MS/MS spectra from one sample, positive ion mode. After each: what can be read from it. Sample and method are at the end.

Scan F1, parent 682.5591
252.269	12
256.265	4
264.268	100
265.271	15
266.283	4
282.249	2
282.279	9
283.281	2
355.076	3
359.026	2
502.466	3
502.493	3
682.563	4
Likely the lipid HexCer 34:1;O2 (C40H77NO8, [M+H-H2O]+). RT = 8.6 min.
Peak formulas, by exact mass: 682.563 = C40H76NO7+ (precursor); 282.279 = C18H36NO+; 266.283 = C18H36N+; 264.268 = C18H34N+; 256.265 = C16H34NO+; 252.269 = C17H34N+

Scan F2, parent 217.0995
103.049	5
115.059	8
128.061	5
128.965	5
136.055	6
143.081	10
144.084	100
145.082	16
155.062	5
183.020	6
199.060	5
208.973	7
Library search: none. Formula candidates: C9H17N2O2S+ (score 0.40, explains 54%). Low-mass fragments fit 103.049 C3H7N2O2+. RT = 1.8 min

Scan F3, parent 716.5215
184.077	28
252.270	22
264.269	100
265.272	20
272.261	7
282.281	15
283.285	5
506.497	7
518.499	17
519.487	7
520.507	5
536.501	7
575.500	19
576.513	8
Tentative composition C39H75NO8P+. Likely class: Glycerophospholipids. This scan alone may not settle the call. RT = 8.4 min.
Peak formulas, by exact mass: 576.513 = C33H71NO4P+; 575.500 = C37H67O4+; 536.501 = C34H66NO3+; 520.507 = C34H66NO2+; 519.487 = C31H68O3P+; 264.269 = C18H34N+; 252.270 = C17H34N+

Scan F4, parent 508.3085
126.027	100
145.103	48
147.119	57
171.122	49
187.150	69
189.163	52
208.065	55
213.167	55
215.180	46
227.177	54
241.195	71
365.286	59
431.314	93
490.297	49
Ion formula C28H46NO5S+; adduct and structure open. RT = 5.1 min.
Chance of each structure for C28H49NO7S [M+H-2H2O]+: CCC1C(O)C2C3CCC(C(C)CCC(=O)NCCS(=O)(=O)O)C3(C)CC(O)C2C2(C)CCC(O)CC12, p=6%; CCC1C(O)C2C(CC(O)C3(C)C(C(C)CCC(=O)NCCS(=O)(=O)O)CCC23)C2(C)CCC(O)CC12 (in silico), p=4%; other, p=90%
Peak formulas, by exact mass: 490.297 = C28H44NO4S+; 431.314 = C27H43O4+; 241.195 = C18H25+; 215.180 = C16H23+; 213.167 = C13H25S+; 208.065 = C7H14NO4S+; 189.163 = C14H21+; 187.150 = C11H23S+; 147.119 = C8H19S+

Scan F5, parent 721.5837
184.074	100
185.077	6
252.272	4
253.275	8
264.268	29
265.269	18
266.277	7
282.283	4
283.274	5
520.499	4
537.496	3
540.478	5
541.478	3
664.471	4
Tentatively the lipid PC O-31:1 (C39H78NO7P, [M+NH4]+). This scan alone may not settle the call. RT = 8.4 min.
Peak formulas, by exact mass: 540.478 = C36H62NO2+; 283.274 = C17H35N2O+; 264.268 = C18H34N+

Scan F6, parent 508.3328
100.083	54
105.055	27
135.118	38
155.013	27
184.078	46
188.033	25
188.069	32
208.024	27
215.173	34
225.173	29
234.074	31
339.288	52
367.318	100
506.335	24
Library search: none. No confident formula. Mass differences fit C2H8NO4P to 367.318. Low-mass fragments fit 135.118 C10H15+, 105.055 C4H9O3+. RT = 6.5 min

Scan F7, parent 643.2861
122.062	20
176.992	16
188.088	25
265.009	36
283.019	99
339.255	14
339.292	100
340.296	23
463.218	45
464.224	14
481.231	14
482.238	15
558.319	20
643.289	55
Ion formula C29H49NaO12P+; adduct and structure open. This ion alone may not settle the call. RT = 5.9 min

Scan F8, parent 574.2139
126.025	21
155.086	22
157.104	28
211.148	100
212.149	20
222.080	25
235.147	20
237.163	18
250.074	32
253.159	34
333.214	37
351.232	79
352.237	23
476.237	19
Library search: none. Formula candidates: C33H31F3N3OS+ (score 0.34, explains 100%). Mass differences fit H3PO4 to 476.237. Low-mass fragments fit 155.086 C12H11+. RT = 3.6 min

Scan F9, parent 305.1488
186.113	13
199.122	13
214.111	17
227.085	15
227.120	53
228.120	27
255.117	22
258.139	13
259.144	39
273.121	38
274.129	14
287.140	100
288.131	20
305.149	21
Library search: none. No confident formula. Mass differences fit H2O to 287.140, CH2O2 to 259.144. RT = 3.3 min

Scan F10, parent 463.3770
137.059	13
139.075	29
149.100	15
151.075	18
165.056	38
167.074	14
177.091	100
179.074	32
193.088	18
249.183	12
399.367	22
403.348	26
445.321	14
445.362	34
Tentative composition C29H51O4+. RT = 8.7 min.
Chance of each structure for C29H50O4 [M+H]+: Alpha-Tocospiro A, CC(=O)C1(O)C(C)=C(C)C(=O)C12CCC(C)(CCCC(C)CCCC(C)CCCC(C)C)O2, p=34%; CC(=O)C12OC(C)(CCCC(C)CCCC(C)CCCC(C)C)CCC1(O)C(=O)C(C)=C2C, p=12%; CC1=C(C)C(=O)C2(CCC(C)(CCCC(C)CCCC(C)CCCC(C)C)O2)C(C)(O)C1=O, p=4%; other, p=50%
Peak formulas, by exact mass: 249.183 = C16H25O2+; 177.091 = C11H13O2+; 165.056 = C9H9O3+; 151.075 = C9H11O2+; 139.075 = C8H11O2+; 137.059 = C8H9O2+

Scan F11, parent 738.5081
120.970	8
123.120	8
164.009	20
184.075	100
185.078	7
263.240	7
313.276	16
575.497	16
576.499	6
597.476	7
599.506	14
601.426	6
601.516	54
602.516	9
Tentative composition C41H73NO8P+. Likely class: Glycerophospholipids. RT = 7.9 min.
Peak formulas, by exact mass: 602.516 = C38H68NO4+; 601.516 = C39H69O4+; 599.506 = C39H67O4+; 184.075 = C12H10NO+

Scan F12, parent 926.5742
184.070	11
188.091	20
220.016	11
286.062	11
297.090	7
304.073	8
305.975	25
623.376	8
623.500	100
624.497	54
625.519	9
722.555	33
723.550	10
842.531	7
Tentative composition C49H85NO13P+. Likely class: Glycerophospholipids. RT = 8.6 min.
Chance of each structure for C49H84NO13P [M+H]+: CCC=CCC=CCC=CCC=CCC=CCC=CCCC(=O)OC(COC(=O)CCCCCCCCCCCCCCC)COP(=O)(O)OCCNCC1(O)OCC(O)C(O)C1O, p=16%; CCCCCC=CCC=CCC=CCC=CCCCC(=O)OC(COC(=O)CCCCCCCC=CCC=CCCCCC)COP(=O)(O)OCCNCC1(O)OCC(O)C(O)C1O, p=5%; other, p=79%
Peak formulas, by exact mass: 842.531 = C48H77NO9P+; 722.555 = C42H76NO8+; 286.062 = C15H13NO3P+; 220.016 = C10H7NO3P+; 188.091 = C8H14NO4+

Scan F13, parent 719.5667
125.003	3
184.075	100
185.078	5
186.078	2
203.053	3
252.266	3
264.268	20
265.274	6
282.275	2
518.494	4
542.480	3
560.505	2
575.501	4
Ion C39H80N2O7P+, likely [M+H]+ of C39H79N2O7P; structure open. This scan alone may not settle the call. RT = 8.6 min.
Peak formulas, by exact mass: 264.268 = C18H34N+; 184.075 = C12H10NO+

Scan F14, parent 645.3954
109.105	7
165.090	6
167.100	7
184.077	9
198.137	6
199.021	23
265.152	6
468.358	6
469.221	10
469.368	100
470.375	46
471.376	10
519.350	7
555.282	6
Ion C35H58NaO9+, likely [M+Na]+ of C35H58O9; structure open. RT = 6.7 min.
Peak formulas, by exact mass: 199.021 = C6H8NaO6+

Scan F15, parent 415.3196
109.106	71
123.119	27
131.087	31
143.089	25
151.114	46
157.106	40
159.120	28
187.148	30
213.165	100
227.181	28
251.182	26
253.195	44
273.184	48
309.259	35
Ion formula C27H43O3+; adduct and structure open. Much of the strong signal is not assigned to this ion. RT = 5.0 min

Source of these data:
Source given for the study: animalia
Instrument: maXis
Preparation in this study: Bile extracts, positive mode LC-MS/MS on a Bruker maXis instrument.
Material: bile
Method: positive mode LC-MS/MS, maXis
Data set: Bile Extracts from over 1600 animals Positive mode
Keywords: Bile Acids, Animals, Bile Salts
